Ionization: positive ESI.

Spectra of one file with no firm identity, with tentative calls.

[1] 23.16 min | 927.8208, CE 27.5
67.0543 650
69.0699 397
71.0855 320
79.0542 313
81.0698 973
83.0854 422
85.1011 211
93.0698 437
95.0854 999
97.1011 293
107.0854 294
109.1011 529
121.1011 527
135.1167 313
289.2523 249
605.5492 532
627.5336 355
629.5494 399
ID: Best ion formula, uncertain: C59H108NO6+.

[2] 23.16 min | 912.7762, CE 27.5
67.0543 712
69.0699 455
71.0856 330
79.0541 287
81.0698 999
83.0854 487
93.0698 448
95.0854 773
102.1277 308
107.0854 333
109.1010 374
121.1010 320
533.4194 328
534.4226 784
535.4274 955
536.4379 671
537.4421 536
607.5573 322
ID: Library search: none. Formula: undetermined. By mass alone: 109.1010 C8H13+, 107.0854 C8H11+, 102.1277 C6H16N+, 95.0854 C7H11+, 93.0698 C7H9+, 83.0854 C6H11+, 81.0698 C6H9+, 79.0541 C6H7+, 71.0856 C5H11+, 69.0699 C5H9+, 67.0543 C5H7+.

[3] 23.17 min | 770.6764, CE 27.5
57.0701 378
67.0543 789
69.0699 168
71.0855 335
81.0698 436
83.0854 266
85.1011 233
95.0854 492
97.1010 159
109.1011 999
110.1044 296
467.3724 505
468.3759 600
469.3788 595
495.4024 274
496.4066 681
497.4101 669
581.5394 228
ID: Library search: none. Formula: undetermined. By mass alone: 109.1011 C8H13+, 97.1010 C7H13+, 95.0854 C7H11+, 85.1011 C6H13+, 83.0854 C6H11+, 81.0698 C6H9+, 71.0855 C5H11+, 69.0699 C5H9+, 67.0543 C5H7+, 57.0701 C4H9+.

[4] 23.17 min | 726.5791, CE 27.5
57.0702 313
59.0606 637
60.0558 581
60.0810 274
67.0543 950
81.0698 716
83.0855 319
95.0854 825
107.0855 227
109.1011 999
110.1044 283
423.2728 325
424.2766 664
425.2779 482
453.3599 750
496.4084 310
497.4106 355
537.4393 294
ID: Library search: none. Formula: undetermined. By mass alone: 109.1011 C8H13+, 107.0855 C8H11+, 95.0854 C7H11+, 83.0855 C6H11+, 81.0698 C6H9+, 67.0543 C5H7+, 60.0810 C3H10N+, 59.0606 C2H7N2+, 57.0702 C4H9+.

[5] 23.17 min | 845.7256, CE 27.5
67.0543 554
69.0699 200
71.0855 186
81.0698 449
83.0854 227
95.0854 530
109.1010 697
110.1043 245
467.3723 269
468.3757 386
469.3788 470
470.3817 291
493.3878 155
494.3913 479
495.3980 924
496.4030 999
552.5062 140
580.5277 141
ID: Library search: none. Formula: undetermined. By mass alone: 109.1010 C8H13+, 95.0854 C7H11+, 83.0854 C6H11+, 81.0698 C6H9+, 71.0855 C5H11+, 69.0699 C5H9+, 67.0543 C5H7+.

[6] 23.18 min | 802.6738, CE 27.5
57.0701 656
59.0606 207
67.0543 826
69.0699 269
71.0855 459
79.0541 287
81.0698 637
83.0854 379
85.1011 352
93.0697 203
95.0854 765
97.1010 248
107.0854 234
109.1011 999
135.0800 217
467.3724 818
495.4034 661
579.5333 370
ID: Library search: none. Formula: undetermined. By mass alone: 135.0800 C9H11O+, 109.1011 C8H13+, 107.0854 C8H11+, 97.1010 C7H13+, 95.0854 C7H11+, 93.0697 C7H9+, 85.1011 C6H13+, 83.0854 C6H11+, 81.0698 C6H9+, 79.0541 C6H7+, 71.0855 C5H11+, 69.0699 C5H9+, 67.0543 C5H7+, 59.0606 C2H7N2+, 57.0701 C4H9+.

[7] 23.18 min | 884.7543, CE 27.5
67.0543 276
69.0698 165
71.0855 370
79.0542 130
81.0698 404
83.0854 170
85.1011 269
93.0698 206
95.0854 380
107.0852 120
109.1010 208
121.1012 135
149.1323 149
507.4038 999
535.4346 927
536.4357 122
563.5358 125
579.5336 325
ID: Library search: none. Formula: undetermined. By mass alone: 149.1323 C11H17+, 109.1010 C8H13+, 107.0852 C8H11+, 95.0854 C7H11+, 93.0698 C7H9+, 85.1011 C6H13+, 83.0854 C6H11+, 81.0698 C6H9+, 79.0542 C6H7+, 71.0855 C5H11+, 69.0698 C5H9+, 67.0543 C5H7+.

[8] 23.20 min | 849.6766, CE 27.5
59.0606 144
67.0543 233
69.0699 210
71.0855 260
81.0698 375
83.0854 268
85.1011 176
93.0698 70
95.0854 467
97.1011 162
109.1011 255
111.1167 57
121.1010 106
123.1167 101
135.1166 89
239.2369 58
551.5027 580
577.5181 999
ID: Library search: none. Formula: undetermined. By mass alone: 135.1166 C10H15+, 111.1167 C8H15+, 109.1011 C8H13+, 97.1011 C7H13+, 95.0854 C7H11+, 93.0698 C7H9+, 85.1011 C6H13+, 83.0854 C6H11+, 81.0698 C6H9+, 71.0855 C5H11+, 69.0699 C5H9+, 67.0543 C5H7+, 59.0606 C2H7N2+.

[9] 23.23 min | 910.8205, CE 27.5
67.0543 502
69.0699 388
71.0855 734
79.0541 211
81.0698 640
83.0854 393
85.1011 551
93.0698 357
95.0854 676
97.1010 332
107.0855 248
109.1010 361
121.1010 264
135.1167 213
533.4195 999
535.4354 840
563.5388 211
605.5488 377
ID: Best ion formula, uncertain: C59H108NO5+.
Annotated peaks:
67.0543 = C5H7+
69.0699 = C5H9+
71.0855 = C5H11+
79.0541 = C6H7+
81.0698 = C6H9+
83.0854 = C6H11+
85.1011 = C6H13+
93.0698 = C7H9+
95.0854 = C7H11+
97.1010 = C7H13+
107.0855 = C8H11+
109.1010 = C8H13+
135.1167 = C10H15+
533.4195 = C33H57O5+
535.4354 = C33H59O5+
563.5388 = C37H71O3+
605.5488 = C39H73O4+

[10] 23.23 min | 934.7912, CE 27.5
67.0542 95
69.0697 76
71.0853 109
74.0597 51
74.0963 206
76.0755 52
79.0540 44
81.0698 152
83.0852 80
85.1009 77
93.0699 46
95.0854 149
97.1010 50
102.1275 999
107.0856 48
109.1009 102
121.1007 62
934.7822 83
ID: Best ion formula, uncertain: C59H106NaO6+. What was isolated is the M+1 isotope of that ion.

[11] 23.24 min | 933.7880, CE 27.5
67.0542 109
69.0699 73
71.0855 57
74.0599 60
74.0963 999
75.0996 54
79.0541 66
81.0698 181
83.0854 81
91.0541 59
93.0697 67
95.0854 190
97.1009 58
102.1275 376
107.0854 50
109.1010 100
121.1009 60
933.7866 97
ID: Best ion formula, uncertain: C59H106NaO6+. Some main peaks are unassigned, so the spectrum may be mixed.

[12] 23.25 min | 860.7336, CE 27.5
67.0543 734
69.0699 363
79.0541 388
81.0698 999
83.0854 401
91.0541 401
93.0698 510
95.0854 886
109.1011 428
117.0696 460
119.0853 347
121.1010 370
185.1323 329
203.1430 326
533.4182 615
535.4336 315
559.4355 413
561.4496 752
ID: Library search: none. Formula: undetermined. By mass alone: 119.0853 C9H11+, 117.0696 C9H9+, 109.1011 C8H13+, 95.0854 C7H11+, 93.0698 C7H9+, 91.0541 C7H7+, 83.0854 C6H11+, 81.0698 C6H9+, 79.0541 C6H7+, 69.0699 C5H9+, 67.0543 C5H7+. Often a marker: 91.0541 (benzyl or tropylium); isomers are possible.

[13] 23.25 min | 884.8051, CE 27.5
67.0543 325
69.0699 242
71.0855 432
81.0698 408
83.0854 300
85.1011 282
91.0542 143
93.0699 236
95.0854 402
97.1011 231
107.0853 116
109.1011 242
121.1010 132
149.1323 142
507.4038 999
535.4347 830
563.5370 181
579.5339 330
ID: Best ion formula, uncertain: C57H106NO5+.
Annotated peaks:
67.0543 = C5H7+
69.0699 = C5H9+
71.0855 = C5H11+
81.0698 = C6H9+
83.0854 = C6H11+
85.1011 = C6H13+
91.0542 = C7H7+
93.0699 = C7H9+
95.0854 = C7H11+
97.1011 = C7H13+
107.0853 = C8H11+
109.1011 = C8H13+
149.1323 = C11H17+
507.4038 = C31H55O5+
535.4347 = C33H59O5+
579.5339 = C37H71O4+

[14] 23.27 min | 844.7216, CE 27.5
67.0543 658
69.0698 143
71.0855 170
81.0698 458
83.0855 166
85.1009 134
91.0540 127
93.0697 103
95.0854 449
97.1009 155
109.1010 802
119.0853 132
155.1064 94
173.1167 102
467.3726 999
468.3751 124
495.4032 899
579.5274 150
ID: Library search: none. Formula: undetermined. By mass alone: 173.1167 C9H17O3+, 155.1064 C9H15O2+, 119.0853 C9H11+, 109.1010 C8H13+, 97.1009 C7H13+, 95.0854 C7H11+, 93.0697 C7H9+, 91.0540 C7H7+, 85.1009 C6H13+, 83.0855 C6H11+, 81.0698 C6H9+, 71.0855 C5H11+, 69.0698 C5H9+, 67.0543 C5H7+.

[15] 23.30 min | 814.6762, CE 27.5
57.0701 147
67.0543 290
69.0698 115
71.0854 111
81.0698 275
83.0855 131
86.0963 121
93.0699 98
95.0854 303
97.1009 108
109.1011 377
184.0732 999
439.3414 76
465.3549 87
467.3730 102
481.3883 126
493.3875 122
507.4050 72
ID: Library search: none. Formula: undetermined. By mass alone: 109.1011 C8H13+, 97.1009 C7H13+, 95.0854 C7H11+, 93.0699 C7H9+, 86.0963 C5H12N+, 83.0855 C6H11+, 81.0698 C6H9+, 71.0854 C5H11+, 69.0698 C5H9+, 67.0543 C5H7+, 57.0701 C4H9+.

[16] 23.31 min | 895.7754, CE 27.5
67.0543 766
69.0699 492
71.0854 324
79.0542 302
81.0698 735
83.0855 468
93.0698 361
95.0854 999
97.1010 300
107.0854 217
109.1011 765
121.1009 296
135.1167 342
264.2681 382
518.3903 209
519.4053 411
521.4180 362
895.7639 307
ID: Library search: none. Formula: undetermined. By mass alone: 135.1167 C10H15+, 109.1011 C8H13+, 107.0854 C8H11+, 97.1010 C7H13+, 95.0854 C7H11+, 93.0698 C7H9+, 83.0855 C6H11+, 81.0698 C6H9+, 79.0542 C6H7+, 71.0854 C5H11+, 69.0699 C5H9+, 67.0543 C5H7+.

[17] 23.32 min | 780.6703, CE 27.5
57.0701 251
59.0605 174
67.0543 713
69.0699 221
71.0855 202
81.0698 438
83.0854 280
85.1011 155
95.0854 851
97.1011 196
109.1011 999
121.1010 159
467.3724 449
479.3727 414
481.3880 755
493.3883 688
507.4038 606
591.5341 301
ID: Best ion formula, uncertain: C47H90NO7+.
Annotated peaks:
57.0701 = C4H9+
67.0543 = C5H7+
69.0699 = C5H9+
71.0855 = C5H11+
81.0698 = C6H9+
83.0854 = C6H11+
85.1011 = C6H13+
95.0854 = C7H11+
97.1011 = C7H13+
109.1011 = C8H13+
467.3724 = C28H51O5+
479.3727 = C29H51O5+
481.3880 = C29H53O5+
493.3883 = C30H53O5+
507.4038 = C31H55O5+
591.5341 = C38H71O4+

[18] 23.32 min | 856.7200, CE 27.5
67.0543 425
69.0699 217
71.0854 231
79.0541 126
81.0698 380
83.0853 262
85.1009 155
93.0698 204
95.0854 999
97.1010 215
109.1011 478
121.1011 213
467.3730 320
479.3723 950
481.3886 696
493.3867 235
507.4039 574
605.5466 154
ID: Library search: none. Formula: undetermined. By mass alone: 109.1011 C8H13+, 97.1010 C7H13+, 95.0854 C7H11+, 93.0698 C7H9+, 85.1009 C6H13+, 83.0853 C6H11+, 81.0698 C6H9+, 79.0541 C6H7+, 71.0854 C5H11+, 69.0699 C5H9+, 67.0543 C5H7+.

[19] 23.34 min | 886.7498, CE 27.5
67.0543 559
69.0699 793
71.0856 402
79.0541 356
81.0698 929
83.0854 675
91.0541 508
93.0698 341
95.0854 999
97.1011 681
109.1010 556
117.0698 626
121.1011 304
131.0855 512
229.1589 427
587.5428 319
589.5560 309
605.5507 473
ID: Likely formula C55H96O7 ([M+NH4]+, ion C55H100NO7+).
Annotated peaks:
67.0543 = C5H7+
69.0699 = C5H9+
71.0856 = C5H11+
79.0541 = C6H7+
81.0698 = C6H9+
83.0854 = C6H11+
91.0541 = C7H7+
93.0698 = C7H9+
95.0854 = C7H11+
97.1011 = C7H13+
109.1010 = C8H13+
117.0698 = C9H9+
131.0855 = C10H11+
229.1589 = C16H21O+
589.5560 = C39H73O3+
605.5507 = C39H73O4+

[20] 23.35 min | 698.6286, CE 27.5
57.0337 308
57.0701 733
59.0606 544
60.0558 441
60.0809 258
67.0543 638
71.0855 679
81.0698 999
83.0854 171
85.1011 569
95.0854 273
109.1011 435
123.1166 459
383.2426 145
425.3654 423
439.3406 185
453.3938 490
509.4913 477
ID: Best ion formula, uncertain: C42H84NO6+. Class: Glycerolipids.
Annotated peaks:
57.0337 = C3H5O+
57.0701 = C4H9+
67.0543 = C5H7+
71.0855 = C5H11+
81.0698 = C6H9+
83.0854 = C6H11+
85.1011 = C6H13+
95.0854 = C7H11+
109.1011 = C8H13+
453.3938 = C28H53O4+
509.4913 = C33H65O3+

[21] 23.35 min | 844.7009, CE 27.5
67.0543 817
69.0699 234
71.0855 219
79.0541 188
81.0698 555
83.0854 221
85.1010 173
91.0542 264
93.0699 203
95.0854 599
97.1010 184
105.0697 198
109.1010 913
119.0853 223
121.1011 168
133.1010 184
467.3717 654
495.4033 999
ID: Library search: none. Formula: undetermined. By mass alone: 133.1010 C10H13+, 119.0853 C9H11+, 109.1010 C8H13+, 105.0697 C8H9+, 97.1010 C7H13+, 95.0854 C7H11+, 93.0699 C7H9+, 91.0542 C7H7+, 85.1010 C6H13+, 83.0854 C6H11+, 81.0698 C6H9+, 79.0541 C6H7+, 71.0855 C5H11+, 69.0699 C5H9+, 67.0543 C5H7+. Often a marker: 91.0542 (benzyl or tropylium); isomers are possible.

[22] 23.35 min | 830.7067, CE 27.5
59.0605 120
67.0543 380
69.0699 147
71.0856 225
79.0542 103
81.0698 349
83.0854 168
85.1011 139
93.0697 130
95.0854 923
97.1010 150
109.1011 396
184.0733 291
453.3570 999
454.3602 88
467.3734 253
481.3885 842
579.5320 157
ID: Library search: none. Formula: undetermined. By mass alone: 109.1011 C8H13+, 97.1010 C7H13+, 95.0854 C7H11+, 93.0697 C7H9+, 85.1011 C6H13+, 83.0854 C6H11+, 81.0698 C6H9+, 79.0542 C6H7+, 71.0856 C5H11+, 69.0699 C5H9+, 67.0543 C5H7+, 59.0605 C2H7N2+.

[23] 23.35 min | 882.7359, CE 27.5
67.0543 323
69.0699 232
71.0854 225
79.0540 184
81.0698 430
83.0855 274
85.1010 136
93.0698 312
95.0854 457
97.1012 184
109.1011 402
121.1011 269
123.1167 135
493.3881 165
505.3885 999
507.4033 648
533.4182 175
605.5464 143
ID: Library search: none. Formula: undetermined. By mass alone: 109.1011 C8H13+, 97.1012 C7H13+, 95.0854 C7H11+, 93.0698 C7H9+, 85.1010 C6H13+, 83.0855 C6H11+, 81.0698 C6H9+, 79.0540 C6H7+, 71.0854 C5H11+, 69.0699 C5H9+, 67.0543 C5H7+.

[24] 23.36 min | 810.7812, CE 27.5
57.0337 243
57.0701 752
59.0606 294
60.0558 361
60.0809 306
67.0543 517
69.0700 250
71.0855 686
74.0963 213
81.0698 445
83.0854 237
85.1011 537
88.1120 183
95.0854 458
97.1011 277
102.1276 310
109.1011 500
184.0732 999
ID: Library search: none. Formula: undetermined. By mass alone: 109.1011 C8H13+, 102.1276 C6H16N+, 97.1011 C7H13+, 95.0854 C7H11+, 88.1120 C5H14N+, 85.1011 C6H13+, 83.0854 C6H11+, 81.0698 C6H9+, 74.0963 C4H12N+, 71.0855 C5H11+, 69.0700 C5H9+, 67.0543 C5H7+, 60.0809 C3H10N+, 59.0606 C2H7N2+, 57.0701 C4H9+, 57.0337 C3H5O+.

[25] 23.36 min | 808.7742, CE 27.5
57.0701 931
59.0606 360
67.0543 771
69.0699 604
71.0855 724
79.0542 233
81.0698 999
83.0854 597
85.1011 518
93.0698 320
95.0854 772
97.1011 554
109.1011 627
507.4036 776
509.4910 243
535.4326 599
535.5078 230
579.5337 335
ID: Best ion formula, uncertain: C51H102NO5+. Class: Glycerolipids.
Annotated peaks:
57.0701 = C4H9+
67.0543 = C5H7+
69.0699 = C5H9+
71.0855 = C5H11+
79.0542 = C6H7+
81.0698 = C6H9+
83.0854 = C6H11+
85.1011 = C6H13+
93.0698 = C7H9+
95.0854 = C7H11+
97.1011 = C7H13+
109.1011 = C8H13+
509.4910 = C33H65O3+
535.5078 = C35H67O3+
579.5337 = C37H71O4+
